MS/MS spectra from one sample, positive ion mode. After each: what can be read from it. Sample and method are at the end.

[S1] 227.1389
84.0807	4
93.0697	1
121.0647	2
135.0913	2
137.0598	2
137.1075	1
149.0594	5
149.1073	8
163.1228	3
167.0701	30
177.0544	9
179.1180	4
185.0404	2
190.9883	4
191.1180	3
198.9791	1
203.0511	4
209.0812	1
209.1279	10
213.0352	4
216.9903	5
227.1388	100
Ion formula probably C11H19N2O3+. It comes off at 0.4 min.
Fragment ions: 84.0807 C5H10N+ | 93.0697 C7H9+ | 121.0647 C8H9O+ | 135.0913 C8H11N2+ (loss of C3H8O3) | 137.0598 C8H9O2+ (loss of C3H10N2O) | 137.1075 C8H13N2+ (loss of C3H6O3) | 149.0594 C9H9O2+ (loss of C2H10N2O) | 149.1073 C9H13N2+ (loss of C2H6O3) | 163.1228 C10H15N2+ (loss of CH2O2 + H2O) | 167.0701 C9H11O3+ (loss of C2H8N2) | 179.1180 C10H15N2O+ (loss of CH4O2) | 191.1180 C11H15N2O+ (loss of 2 H2O) | 209.1279 C11H17N2O2+ (loss of H2O) | 227.1388 C11H19N2O3+ (precursor)

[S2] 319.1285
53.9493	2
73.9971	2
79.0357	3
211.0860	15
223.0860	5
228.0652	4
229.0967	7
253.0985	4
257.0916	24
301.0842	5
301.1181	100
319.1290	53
C16H19N2O5+; most likely C16H18N2O5 as [M+H]+. No structure assigned. This scan alone may not settle the call. It comes off at 0.6 min.
Fragment ions: 211.0860 C13H11N2O+ | 223.0860 C14H11N2O+ (loss of C2H8O4) | 229.0967 C13H13N2O2+ (loss of C3H6O3) | 257.0916 C14H13N2O3+ (loss of C2H6O2) | 301.1181 C16H17N2O4+ (loss of H2O) | 319.1290 C16H19N2O5+ (precursor)
Possible structures for C16H18N2O5 [M+H]+ (probability): 8% 1-(9H-pyrido[3,4-b]indol-1-yl)pentane-1,2,3,4,5-pentol, OCC(O)C(O)C(O)C(O)c1nccc2c1[nH]c1ccccc12 (in silico) | 4% OCc1cc2c([nH]c3ccccc32)c(C(O)C(O)C(O)CO)n1 | 3% 1-(1H-perimidin-2-yl)pentane-1,2,3,4,5-pentol, OCC(O)C(O)C(O)C(O)C1=Nc2cccc3cccc(c23)N1 | 85% something else

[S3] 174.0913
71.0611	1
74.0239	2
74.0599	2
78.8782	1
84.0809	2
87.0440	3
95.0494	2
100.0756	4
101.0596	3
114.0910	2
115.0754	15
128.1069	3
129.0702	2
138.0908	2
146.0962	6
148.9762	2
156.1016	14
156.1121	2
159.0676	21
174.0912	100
The ion is C11H12NO+. Possibly formed in the source. It comes off at 0.6 min.

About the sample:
Source given for the study: environmental samples
Mass spectrometer: Q Exactive
Preparation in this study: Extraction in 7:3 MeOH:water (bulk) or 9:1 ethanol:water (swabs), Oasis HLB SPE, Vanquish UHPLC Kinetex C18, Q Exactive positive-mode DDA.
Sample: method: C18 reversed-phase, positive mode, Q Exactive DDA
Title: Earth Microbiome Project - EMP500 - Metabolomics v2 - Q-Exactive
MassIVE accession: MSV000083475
